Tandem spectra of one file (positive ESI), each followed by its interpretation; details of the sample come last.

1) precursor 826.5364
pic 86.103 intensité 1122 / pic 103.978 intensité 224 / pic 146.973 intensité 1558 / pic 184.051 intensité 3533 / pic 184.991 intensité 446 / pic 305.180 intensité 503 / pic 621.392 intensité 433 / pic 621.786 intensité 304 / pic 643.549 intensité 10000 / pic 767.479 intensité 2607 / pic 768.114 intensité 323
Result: The ion is C46H78NNaO8P+. A better scan would help confirm this. RT 1318 s.

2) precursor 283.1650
pic 54.969 intensité 1256 / pic 57.051 intensité 239 / pic 69.073 intensité 372 / pic 83.099 intensité 292 / pic 88.054 intensité 3840 / pic 142.036 intensité 10000 [C5H6N2O3+•]
Result: Tentative composition C14H23N2O4+. A better scan would help confirm this. RT 1319 s.
Structure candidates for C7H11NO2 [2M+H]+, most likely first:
  1-morpholin-4-ylprop-2-en-1-one, C=CC(=O)N1CCOCC1, p=24%
  not listed, p=76%

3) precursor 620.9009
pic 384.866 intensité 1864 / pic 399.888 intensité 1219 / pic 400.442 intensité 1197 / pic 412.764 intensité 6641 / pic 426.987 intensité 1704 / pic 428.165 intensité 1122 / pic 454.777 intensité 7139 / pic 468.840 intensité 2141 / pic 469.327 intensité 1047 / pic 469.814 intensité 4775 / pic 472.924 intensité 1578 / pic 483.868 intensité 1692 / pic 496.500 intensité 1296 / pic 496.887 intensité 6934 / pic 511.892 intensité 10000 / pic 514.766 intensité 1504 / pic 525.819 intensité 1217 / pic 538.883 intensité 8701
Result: Likely inorganic or metal-containing ion. RT 1319 s.

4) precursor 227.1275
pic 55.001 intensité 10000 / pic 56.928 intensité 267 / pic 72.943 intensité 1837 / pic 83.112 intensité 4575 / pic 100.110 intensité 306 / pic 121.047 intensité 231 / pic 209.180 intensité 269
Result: The ion is C12H19O4+. A better scan would help confirm this. Much of the strong signal is not assigned to this ion. RT 1319 s.

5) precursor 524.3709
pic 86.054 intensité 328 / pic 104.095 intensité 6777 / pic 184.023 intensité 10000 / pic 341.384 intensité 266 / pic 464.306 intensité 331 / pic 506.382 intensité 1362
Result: Tentative composition C26H55NO7P+. A better scan would help confirm this. RT 1319 s.

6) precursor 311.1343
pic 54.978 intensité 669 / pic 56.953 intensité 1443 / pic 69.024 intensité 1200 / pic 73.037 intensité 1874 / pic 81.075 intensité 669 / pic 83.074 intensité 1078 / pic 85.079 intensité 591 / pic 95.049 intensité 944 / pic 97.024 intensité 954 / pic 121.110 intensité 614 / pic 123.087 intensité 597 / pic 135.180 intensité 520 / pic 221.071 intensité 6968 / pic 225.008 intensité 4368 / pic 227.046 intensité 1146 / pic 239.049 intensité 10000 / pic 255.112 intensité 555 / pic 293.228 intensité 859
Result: Likely siloxane background ion. A better scan would help confirm this. RT 1319 s.

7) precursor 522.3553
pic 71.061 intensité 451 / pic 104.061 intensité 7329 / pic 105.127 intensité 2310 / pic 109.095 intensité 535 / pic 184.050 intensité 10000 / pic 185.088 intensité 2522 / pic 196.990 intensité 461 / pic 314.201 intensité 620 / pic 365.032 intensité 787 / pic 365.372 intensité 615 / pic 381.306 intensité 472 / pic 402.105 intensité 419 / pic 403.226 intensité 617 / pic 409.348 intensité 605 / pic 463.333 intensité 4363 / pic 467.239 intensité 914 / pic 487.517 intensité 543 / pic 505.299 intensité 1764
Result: Tentative composition C26H53NO7P+. A better scan would help confirm this. RT 1319 s.

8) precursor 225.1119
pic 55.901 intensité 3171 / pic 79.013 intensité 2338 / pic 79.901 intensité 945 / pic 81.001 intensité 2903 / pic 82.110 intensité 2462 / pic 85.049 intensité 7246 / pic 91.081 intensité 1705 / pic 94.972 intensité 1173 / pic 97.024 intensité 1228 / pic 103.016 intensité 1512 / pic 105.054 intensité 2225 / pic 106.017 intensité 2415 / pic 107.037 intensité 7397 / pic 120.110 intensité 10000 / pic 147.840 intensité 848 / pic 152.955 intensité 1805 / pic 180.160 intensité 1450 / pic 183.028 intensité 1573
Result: The ion is C12H17O4+. A better scan would help confirm this. Much of the strong signal is not assigned to this ion. RT 1319 s.

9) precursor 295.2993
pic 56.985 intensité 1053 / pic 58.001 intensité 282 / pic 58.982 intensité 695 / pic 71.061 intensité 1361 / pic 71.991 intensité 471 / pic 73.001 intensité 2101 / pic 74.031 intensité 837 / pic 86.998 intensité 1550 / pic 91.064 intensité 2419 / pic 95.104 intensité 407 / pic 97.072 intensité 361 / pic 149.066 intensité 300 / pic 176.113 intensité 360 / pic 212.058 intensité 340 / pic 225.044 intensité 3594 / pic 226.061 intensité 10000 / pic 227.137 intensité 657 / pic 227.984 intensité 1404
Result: Tentative composition C20H39O+. A better scan would help confirm this. Much of the strong signal is not assigned to this ion. RT 1320 s.

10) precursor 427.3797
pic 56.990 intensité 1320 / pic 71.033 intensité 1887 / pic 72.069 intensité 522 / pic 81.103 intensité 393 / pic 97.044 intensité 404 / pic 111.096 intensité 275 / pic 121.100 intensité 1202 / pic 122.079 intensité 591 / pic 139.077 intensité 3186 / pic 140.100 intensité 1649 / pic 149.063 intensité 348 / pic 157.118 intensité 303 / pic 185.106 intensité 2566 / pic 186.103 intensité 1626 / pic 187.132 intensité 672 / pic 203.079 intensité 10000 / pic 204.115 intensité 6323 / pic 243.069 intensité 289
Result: Tentative composition C26H51O4+. A better scan would help confirm this. Much of the strong signal is not assigned to this ion. RT 1320 s.

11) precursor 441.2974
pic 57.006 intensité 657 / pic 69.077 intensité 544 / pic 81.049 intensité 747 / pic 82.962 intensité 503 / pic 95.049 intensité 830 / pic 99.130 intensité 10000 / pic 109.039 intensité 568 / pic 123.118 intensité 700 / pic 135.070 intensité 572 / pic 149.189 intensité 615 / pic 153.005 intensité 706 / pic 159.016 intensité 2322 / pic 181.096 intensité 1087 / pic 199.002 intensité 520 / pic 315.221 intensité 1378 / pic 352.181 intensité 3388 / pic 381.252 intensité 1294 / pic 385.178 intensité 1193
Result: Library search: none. No confident formula. RT 1320 s.

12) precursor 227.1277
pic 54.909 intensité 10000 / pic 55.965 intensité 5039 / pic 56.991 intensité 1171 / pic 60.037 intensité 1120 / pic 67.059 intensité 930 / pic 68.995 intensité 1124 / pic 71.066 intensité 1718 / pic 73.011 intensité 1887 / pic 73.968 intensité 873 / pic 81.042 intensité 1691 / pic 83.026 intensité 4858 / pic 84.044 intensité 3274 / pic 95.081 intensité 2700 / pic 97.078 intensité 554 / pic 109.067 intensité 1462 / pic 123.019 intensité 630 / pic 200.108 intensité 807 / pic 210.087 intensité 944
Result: The ion is C12H19O4+. A better scan would help confirm this. Much of the strong signal is not assigned to this ion. RT 1320 s.

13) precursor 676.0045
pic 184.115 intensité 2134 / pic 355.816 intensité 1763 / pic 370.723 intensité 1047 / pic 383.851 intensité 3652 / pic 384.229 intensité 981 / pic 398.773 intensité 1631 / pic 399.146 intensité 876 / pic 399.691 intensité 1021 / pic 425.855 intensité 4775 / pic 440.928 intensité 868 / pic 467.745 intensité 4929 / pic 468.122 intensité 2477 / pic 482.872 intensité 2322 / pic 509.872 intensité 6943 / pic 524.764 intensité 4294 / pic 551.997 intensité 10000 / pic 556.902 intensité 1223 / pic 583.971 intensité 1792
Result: Likely inorganic or metal-containing ion. RT 1320 s.

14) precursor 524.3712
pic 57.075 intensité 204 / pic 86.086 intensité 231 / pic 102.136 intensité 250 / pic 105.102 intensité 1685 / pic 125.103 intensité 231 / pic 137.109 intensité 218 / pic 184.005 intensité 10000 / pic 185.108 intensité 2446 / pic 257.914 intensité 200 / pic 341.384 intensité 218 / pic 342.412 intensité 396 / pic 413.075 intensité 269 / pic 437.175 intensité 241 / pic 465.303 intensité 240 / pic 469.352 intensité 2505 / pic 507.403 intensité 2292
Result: Tentative composition C26H55NO7P+. Much of the strong signal is not assigned to this ion. RT 1320 s.

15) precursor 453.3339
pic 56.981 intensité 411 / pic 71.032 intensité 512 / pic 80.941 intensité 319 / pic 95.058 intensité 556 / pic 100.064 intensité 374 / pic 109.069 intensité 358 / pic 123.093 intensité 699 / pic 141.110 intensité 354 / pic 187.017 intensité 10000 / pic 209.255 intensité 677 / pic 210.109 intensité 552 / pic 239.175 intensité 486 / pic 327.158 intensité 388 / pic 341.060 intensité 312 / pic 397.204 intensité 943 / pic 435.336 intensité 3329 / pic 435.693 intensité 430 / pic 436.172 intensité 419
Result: The ion is C28H46NaO3+. This ion alone may not settle the call. RT 1320 s.

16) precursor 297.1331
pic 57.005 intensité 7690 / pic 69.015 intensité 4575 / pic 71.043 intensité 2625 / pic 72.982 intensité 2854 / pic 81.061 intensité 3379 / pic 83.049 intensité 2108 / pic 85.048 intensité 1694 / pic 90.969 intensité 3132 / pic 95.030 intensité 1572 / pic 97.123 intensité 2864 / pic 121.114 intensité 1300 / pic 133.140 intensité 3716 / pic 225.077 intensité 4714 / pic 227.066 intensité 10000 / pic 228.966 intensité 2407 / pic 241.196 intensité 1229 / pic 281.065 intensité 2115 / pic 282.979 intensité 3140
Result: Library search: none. No confident formula. RT 1321 s.

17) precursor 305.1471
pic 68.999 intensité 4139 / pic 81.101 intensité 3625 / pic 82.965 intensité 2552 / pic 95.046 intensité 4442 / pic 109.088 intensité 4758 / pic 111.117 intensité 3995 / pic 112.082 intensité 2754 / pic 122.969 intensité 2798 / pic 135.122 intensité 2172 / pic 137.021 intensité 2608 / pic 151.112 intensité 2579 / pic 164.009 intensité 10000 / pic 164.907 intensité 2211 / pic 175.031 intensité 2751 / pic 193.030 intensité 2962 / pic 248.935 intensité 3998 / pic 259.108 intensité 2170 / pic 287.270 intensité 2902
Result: Tentative composition C14H22N2NaO4+. This ion alone may not settle the call. RT 1321 s.

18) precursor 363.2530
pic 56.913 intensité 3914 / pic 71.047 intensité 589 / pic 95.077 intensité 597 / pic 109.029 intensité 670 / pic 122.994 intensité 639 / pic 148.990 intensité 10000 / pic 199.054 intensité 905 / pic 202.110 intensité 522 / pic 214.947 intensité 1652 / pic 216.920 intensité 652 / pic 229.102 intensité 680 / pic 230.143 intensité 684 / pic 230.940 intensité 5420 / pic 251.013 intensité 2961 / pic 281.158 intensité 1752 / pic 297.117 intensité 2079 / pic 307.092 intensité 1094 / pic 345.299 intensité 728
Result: Tentative composition C22H35O4+. A better scan would help confirm this. Much of the strong signal is not assigned to this ion. RT 1321 s.

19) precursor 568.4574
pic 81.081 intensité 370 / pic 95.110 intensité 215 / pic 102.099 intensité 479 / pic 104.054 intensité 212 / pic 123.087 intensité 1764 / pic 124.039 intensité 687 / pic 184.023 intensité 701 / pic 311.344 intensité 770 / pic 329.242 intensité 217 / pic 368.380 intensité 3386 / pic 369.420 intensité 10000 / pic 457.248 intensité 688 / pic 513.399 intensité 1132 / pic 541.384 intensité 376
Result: Tentative composition C33H62NO6+. A better scan would help confirm this. RT 1321 s.

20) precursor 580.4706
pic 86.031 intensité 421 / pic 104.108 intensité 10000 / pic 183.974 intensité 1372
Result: Tentative composition C31H67NO6P+. RT 1321 s.

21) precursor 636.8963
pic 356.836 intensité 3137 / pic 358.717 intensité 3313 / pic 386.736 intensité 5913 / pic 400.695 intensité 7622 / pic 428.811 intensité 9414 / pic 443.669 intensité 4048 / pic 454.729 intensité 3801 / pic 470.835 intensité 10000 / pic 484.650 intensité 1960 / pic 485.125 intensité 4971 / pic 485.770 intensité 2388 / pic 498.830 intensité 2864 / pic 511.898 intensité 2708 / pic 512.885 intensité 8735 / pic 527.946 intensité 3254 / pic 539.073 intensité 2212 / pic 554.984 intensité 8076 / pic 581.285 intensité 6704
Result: Likely inorganic or metal-containing ion. RT 1321 s.

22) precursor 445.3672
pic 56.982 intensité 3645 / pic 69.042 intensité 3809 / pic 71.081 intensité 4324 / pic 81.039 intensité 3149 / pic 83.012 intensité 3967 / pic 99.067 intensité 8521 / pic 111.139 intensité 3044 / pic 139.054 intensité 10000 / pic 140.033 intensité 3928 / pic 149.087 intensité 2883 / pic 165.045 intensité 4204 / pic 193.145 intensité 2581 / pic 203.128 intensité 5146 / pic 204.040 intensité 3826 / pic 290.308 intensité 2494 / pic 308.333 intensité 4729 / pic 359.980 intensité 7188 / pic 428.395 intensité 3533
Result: Tentative composition C29H49O3+. Much of the strong signal is not assigned to this ion. RT 1321 s.

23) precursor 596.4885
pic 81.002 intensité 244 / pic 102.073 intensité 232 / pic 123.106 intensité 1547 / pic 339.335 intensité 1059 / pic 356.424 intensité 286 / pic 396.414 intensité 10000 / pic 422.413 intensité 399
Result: The ion is C35H66NO6+. A better scan would help confirm this. RT 1321 s.

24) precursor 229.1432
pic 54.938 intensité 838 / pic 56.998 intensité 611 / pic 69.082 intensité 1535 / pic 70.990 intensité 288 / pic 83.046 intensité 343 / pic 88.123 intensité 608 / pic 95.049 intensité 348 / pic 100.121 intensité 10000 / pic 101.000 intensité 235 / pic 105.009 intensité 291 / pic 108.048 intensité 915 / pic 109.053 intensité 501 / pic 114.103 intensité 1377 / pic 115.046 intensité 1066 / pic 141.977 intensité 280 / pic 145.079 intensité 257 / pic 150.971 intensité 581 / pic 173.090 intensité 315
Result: Tentative composition C12H21O4+. This ion alone may not settle the call. Much of the strong signal is not assigned to this ion. RT 1321 s.

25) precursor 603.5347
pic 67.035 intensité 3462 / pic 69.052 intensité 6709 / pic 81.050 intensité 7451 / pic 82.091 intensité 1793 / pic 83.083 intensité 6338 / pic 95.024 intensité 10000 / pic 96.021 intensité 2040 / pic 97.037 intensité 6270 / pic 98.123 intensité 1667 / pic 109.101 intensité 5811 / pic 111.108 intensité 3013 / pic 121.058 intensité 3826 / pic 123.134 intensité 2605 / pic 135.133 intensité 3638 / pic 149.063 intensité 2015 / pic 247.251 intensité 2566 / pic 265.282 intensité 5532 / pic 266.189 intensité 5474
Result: Tentative composition C39H71O4+. Much of the strong signal is not assigned to this ion. RT 1322 s.

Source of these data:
Source: Homo sapiens
MS platform: Orbitrap Eclipse
Sample: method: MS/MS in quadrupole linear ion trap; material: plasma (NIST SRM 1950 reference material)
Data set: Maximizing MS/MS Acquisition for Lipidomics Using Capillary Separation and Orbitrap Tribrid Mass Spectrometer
